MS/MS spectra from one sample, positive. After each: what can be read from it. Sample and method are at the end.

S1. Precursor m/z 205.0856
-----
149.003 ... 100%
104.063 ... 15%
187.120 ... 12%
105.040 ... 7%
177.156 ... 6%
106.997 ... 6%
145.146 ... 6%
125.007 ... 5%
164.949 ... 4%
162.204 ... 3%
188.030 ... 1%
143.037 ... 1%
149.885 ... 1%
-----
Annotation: Tentative composition C12H13O3+. A better scan would help confirm this. Some main peaks are unassigned, so the spectrum may be mixed. It comes off at 932 s.

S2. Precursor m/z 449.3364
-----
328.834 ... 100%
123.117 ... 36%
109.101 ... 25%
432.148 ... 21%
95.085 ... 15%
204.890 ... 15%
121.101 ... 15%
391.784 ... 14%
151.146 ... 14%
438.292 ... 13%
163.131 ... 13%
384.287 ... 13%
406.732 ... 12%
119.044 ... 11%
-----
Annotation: Tentative composition C26H45N2O4+. A better scan would help confirm this. It comes off at 920 s.

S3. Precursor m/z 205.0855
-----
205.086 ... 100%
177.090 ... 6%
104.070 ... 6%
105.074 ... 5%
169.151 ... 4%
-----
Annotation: Tentative composition C12H13O3+. It comes off at 942 s.

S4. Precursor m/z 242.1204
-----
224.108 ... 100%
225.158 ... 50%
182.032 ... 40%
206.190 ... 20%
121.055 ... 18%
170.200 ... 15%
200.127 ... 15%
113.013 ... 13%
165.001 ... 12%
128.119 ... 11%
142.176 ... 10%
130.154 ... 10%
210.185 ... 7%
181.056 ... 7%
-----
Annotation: Tentative composition C12H20NO2S+. Some main peaks are unassigned, so the spectrum may be mixed. It comes off at 903 s.

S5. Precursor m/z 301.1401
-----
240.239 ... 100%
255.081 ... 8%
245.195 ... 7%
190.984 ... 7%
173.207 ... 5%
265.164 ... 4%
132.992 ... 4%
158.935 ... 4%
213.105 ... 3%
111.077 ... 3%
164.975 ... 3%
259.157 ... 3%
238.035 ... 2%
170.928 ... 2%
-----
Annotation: Composition C16H22NaO4+; not identified further. Another ion of the same compound would help confirm this. It comes off at 923 s.

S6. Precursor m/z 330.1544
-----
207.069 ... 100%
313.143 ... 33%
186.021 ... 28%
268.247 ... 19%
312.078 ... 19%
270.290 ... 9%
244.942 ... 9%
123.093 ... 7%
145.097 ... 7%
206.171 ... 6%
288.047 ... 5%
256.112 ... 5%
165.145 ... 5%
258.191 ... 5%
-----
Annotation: Low-mass fragments fit 145.097 C6H13N2O2+, 123.093 C7H11N2+. No confident formula. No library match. It comes off at 930 s.

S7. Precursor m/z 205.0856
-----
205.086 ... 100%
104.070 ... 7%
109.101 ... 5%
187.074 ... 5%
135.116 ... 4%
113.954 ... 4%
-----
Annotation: Tentative composition C12H13O3+. It comes off at 973 s.

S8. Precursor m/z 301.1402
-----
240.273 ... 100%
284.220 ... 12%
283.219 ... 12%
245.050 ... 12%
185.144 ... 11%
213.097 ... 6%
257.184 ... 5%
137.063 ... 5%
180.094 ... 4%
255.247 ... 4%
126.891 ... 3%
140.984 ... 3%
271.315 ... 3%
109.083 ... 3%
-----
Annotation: Composition C16H22NaO4+; not identified further. Another ion of the same compound would help confirm this. It comes off at 910 s.

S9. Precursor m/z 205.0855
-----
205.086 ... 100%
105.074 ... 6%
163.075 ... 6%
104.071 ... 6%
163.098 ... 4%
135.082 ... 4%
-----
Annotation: C12H13O3+; most likely C12H12O3 as [M+H]+. No structure assigned. It comes off at 912 s.

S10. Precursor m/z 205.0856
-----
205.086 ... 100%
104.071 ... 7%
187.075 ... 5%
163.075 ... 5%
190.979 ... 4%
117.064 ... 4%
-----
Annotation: C12H13O3+; most likely C12H12O3 as [M+H]+. No structure assigned. It comes off at 932 s.

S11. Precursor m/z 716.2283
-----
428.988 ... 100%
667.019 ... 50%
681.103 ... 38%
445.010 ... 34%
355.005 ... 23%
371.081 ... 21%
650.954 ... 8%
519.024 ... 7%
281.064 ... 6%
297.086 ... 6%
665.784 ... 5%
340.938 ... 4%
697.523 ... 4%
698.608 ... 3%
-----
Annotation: Likely siloxane background ion. A better scan would help confirm this. (p = 0.93). It comes off at 910 s.

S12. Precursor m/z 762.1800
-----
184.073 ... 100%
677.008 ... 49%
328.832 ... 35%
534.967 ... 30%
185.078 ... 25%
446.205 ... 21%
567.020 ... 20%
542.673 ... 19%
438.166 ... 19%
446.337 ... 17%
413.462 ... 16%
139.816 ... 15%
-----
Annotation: Likely siloxane background ion. A better scan would help confirm this. (p = 0.89). It comes off at 875 s.

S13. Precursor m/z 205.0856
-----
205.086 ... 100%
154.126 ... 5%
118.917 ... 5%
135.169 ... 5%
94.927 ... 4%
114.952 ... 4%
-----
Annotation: Tentative composition C12H13O3+. A better scan would help confirm this. It comes off at 961 s.

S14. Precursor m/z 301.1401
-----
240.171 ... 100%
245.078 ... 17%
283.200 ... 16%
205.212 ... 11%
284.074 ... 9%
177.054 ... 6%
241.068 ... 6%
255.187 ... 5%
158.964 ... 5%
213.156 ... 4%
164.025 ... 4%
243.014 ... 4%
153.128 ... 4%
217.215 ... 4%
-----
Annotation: Tentative composition C16H22NaO4+. A better scan would help confirm this. It comes off at 942 s.

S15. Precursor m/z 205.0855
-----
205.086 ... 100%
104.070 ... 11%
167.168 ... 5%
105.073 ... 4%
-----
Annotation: Tentative composition C12H13O3+. A better scan would help confirm this. It comes off at 923 s.

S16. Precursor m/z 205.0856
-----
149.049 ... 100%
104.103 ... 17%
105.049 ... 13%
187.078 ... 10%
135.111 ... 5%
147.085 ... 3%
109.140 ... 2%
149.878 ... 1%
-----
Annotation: Tentative composition C12H13O3+. A better scan would help confirm this. Some main peaks are unassigned, so the spectrum may be mixed. It comes off at 898 s.

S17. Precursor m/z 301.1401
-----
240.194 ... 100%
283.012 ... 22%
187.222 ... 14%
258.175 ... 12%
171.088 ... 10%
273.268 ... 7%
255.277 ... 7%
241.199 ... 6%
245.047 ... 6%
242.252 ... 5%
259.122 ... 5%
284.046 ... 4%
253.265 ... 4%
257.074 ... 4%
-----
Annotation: Composition C16H22NaO4+; not identified further. Another ion of the same compound would help confirm this. It comes off at 889 s.

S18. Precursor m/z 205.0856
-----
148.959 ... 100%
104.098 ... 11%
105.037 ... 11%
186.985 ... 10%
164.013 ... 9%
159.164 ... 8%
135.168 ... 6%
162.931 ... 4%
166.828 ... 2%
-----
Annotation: Tentative composition C12H13O3+. A better scan would help confirm this. Some main peaks are unassigned, so the spectrum may be mixed. It comes off at 961 s.

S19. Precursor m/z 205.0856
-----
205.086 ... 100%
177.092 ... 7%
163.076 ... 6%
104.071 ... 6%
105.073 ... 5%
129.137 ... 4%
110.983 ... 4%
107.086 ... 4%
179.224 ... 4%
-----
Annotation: Tentative composition C12H13O3+. It comes off at 898 s.

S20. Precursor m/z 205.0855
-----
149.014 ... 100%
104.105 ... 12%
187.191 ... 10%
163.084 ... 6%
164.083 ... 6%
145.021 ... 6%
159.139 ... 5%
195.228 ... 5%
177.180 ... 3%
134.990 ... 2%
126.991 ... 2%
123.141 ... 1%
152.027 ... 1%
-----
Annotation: Tentative composition C12H13O3+. A better scan would help confirm this. Some main peaks are unassigned, so the spectrum may be mixed. It comes off at 881 s.

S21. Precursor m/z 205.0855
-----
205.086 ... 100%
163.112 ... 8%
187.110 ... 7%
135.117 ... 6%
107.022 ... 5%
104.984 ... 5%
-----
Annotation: Tentative composition C12H13O3+. A better scan would help confirm this. It comes off at 881 s.

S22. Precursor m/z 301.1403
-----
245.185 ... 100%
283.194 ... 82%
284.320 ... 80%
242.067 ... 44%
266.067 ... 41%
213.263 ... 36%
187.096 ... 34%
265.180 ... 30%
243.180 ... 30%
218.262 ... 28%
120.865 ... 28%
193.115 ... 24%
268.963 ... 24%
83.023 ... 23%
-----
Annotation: Tentative composition C16H22NaO4+. A better scan would help confirm this. It comes off at 952 s.

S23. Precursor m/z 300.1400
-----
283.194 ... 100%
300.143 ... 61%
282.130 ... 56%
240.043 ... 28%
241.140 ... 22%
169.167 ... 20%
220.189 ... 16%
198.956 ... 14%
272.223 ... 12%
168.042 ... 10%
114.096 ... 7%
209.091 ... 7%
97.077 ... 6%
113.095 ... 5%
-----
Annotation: Precursor loses H2O to 282.130. Low-mass fragments fit 97.077 C5H9N2+. No confident formula. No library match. It comes off at 933 s.

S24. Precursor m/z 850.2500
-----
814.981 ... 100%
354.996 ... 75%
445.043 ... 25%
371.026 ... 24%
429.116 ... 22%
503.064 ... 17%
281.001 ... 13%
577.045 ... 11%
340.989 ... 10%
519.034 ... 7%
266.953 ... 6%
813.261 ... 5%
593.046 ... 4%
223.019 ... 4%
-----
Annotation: Likely siloxane background ion. A better scan would help confirm this. (p = 0.93). It comes off at 934 s.

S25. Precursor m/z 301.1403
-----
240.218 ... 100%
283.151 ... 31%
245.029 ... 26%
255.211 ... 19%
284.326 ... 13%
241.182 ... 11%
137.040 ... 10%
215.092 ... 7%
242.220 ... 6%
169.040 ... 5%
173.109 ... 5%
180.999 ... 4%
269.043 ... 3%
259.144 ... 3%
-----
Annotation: Composition C16H22NaO4+; not identified further. Another ion of the same compound would help confirm this. Some main peaks are unassigned, so the spectrum may be mixed. It comes off at 970 s.

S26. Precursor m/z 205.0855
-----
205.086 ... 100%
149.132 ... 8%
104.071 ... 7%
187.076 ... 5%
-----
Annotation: Tentative composition C12H13O3+. It comes off at 890 s.

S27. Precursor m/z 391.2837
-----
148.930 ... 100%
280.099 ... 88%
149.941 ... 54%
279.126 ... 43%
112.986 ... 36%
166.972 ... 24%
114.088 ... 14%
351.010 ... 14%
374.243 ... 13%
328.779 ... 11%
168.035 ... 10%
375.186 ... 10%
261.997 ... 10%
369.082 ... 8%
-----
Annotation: Tentative composition C24H39O4+. A better scan would help confirm this. Some main peaks are unassigned, so the spectrum may be mixed. It comes off at 919 s.

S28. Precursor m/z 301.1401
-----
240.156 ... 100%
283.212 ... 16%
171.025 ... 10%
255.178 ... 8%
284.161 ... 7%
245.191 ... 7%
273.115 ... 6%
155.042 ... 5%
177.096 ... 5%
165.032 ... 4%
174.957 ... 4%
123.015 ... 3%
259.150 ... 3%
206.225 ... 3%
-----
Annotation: Composition C16H22NaO4+; not identified further. Another ion of the same compound would help confirm this. It comes off at 881 s.

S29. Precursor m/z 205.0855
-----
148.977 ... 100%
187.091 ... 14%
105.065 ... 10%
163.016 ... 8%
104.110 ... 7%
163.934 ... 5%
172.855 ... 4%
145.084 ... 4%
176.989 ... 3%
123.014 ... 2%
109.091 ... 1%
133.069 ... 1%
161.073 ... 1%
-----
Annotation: Tentative composition C12H13O3+. A better scan would help confirm this. Some main peaks are unassigned, so the spectrum may be mixed. It comes off at 924 s.

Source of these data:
MS platform: LTQ Velos ETD
Run type: blank
Method: LC-MS/MS lipidomics, positive mode
Dataset: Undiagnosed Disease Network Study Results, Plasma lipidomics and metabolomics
